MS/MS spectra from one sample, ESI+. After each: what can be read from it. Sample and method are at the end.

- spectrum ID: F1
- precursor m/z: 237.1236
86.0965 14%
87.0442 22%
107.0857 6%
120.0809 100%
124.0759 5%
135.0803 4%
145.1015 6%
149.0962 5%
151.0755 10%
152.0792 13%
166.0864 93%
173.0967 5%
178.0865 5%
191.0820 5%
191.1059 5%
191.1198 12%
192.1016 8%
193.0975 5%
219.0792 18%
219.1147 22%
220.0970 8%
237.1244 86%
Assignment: Tentatively Ala-phe, CC(N)C(=O)NC(Cc1ccccc1)C(=O)O or a related isomer (C12H16N2O3, [M+H]+). Confidence 0.52. RT 2.6 min.
Peak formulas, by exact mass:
86.0965 = C5H12N+
87.0442 = C4H7O2+
107.0857 = C8H11+
120.0809 = C8H10N+
124.0759 = C7H10NO+
135.0803 = C9H11O+
145.1015 = C11H13+ (loss of CH4N2O3)
149.0962 = C10H13O+ (loss of C2H4N2O2)
151.0755 = C9H11O2+ (loss of C3H6N2O)
166.0864 = C9H12NO2+ (loss of C3H5NO)
178.0865 = C10H12NO2+ (loss of C2H5NO)
191.0820 = C10H11N2O2+ (loss of C2H6O)
192.1016 = C11H14NO2+ (loss of CH3NO)
193.0975 = C10H13N2O2+ (loss of C2H4O)
220.0970 = C12H14NO3+ (loss of NH3)
237.1244 = C12H17N2O3+ (precursor)

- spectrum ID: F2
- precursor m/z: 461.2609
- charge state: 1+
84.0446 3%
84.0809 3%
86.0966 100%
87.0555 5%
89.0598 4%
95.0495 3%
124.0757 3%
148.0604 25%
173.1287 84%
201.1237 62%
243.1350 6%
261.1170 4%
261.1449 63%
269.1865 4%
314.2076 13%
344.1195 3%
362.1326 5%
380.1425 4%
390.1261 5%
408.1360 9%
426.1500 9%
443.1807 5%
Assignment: Small ions: 173.1287 C8H17N2O2+, 148.0604 C5H10NO4+, 87.0555 C3H7N2O+, 86.0966 C5H12N+. Commonly read as 86.0966 (leucine or isoleucine immonium), though other structures fit. Formula candidates: C20H37N4O8+ 0.34. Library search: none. RT 3.9 min.

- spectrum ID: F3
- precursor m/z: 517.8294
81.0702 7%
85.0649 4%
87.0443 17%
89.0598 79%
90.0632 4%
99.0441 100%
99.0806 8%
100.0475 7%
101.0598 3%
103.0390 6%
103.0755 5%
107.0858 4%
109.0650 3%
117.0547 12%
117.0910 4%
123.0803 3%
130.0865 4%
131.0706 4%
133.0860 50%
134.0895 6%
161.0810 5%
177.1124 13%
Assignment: Small ions: 133.0860 C6H13O3+, 117.0547 C5H9O3+, 103.0390 C4H7O3+, 99.0806 C6H11O+, 99.0441 C5H7O2+, 89.0598 C4H9O2+, 87.0443 C4H7O2+, 81.0702 C6H9+. Commonly read as 133.0860 (polyethylene glycol unit), 89.0598 (polyethylene glycol unit), though other structures fit. No formula scored well. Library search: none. RT 6.6 min.

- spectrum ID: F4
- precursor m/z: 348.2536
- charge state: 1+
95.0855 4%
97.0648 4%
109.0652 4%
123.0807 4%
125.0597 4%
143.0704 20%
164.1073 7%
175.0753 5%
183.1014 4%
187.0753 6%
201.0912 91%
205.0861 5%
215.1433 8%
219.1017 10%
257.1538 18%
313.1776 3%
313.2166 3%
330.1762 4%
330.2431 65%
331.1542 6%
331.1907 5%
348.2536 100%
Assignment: Composition C21H34NO3+; not identified further. RT 6.7 min.

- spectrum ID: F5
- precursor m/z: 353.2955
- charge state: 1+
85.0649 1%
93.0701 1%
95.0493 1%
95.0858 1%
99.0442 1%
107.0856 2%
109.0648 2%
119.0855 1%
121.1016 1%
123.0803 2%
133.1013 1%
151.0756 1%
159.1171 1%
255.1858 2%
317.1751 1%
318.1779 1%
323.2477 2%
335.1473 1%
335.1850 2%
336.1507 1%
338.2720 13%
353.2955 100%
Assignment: Small ions: 159.1171 C12H15+, 151.0756 C9H11O2+, 133.1013 C10H13+, 123.0803 C8H11O+, 121.1016 C9H13+, 119.0855 C9H11+, 109.0648 C7H9O+, 107.0856 C8H11+, 99.0442 C5H7O2+, 95.0858 C7H11+, 95.0493 C6H7O+, 93.0701 C7H9+, 85.0649 C5H9O+. Formula candidates: C24H37N2+ 0.28. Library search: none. RT 6.7 min.

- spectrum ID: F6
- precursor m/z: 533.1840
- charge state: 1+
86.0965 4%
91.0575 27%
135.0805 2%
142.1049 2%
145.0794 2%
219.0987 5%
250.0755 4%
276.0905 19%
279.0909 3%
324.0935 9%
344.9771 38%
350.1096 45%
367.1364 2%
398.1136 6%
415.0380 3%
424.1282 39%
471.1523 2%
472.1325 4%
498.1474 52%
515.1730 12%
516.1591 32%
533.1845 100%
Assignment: Neutral losses: H2O to 515.1730, H2O + NH3 to 498.1474. Small ions: 86.0965 C5H12N+. No formula scored well. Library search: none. RT 9.3 min.

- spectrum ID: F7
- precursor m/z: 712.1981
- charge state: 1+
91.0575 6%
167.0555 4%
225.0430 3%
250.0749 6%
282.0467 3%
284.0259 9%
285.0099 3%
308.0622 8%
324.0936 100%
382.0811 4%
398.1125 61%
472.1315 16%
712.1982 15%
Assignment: Formula candidates: C24H42NO21S+ 0.40. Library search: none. RT 10.5 min.

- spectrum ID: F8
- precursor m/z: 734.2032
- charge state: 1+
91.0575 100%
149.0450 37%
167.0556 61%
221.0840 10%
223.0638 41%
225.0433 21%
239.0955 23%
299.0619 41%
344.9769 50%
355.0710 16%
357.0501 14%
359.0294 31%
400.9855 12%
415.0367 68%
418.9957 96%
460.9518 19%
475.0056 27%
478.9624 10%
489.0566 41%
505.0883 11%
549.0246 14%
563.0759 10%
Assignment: Likely siloxane background ion. Confidence 0.95. RT 11.0 min.

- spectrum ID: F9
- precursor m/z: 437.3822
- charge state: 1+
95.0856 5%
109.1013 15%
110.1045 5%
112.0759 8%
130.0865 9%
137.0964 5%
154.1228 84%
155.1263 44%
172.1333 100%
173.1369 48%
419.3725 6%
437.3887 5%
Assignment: Best ion formula, uncertain: C27H50NO3+. What was isolated is the M+1 isotope of that ion. Confidence 0.58. RT 11.2 min.

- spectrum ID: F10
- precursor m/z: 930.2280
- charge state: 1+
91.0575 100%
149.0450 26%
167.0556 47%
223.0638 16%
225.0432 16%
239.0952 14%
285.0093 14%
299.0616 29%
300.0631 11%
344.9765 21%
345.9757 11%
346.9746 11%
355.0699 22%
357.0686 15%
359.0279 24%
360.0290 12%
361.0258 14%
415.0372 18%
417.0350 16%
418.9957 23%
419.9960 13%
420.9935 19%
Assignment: Small ions: 149.0450 C5H9O5+. No formula scored well. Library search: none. RT 11.9 min.

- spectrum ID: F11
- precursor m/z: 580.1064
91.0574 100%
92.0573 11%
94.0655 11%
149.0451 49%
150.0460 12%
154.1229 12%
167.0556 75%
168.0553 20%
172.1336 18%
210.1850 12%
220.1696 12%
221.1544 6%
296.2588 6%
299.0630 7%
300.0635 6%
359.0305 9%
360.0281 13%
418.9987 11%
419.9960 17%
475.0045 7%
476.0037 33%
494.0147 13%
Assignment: Small ions: 172.1336 C9H18NO2+, 168.0553 C10H6N3+, 154.1229 C9H16NO+, 94.0655 C6H8N+. No formula scored well. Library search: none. RT 12.0 min.

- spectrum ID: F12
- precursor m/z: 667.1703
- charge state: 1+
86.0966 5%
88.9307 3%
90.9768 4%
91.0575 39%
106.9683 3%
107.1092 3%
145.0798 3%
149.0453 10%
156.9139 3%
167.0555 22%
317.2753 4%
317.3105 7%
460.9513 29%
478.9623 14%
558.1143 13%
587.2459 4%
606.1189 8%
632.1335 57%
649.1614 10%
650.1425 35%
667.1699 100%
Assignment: Neutral losses: NH3 to 650.1425, H2O to 649.1614, H2O + NH3 to 632.1335. Small ions: 86.0966 C5H12N+. No formula scored well. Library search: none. RT 13.1 min.

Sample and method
Source given for the study: environmental samples
Mass spectrometer: Q Exactive
Study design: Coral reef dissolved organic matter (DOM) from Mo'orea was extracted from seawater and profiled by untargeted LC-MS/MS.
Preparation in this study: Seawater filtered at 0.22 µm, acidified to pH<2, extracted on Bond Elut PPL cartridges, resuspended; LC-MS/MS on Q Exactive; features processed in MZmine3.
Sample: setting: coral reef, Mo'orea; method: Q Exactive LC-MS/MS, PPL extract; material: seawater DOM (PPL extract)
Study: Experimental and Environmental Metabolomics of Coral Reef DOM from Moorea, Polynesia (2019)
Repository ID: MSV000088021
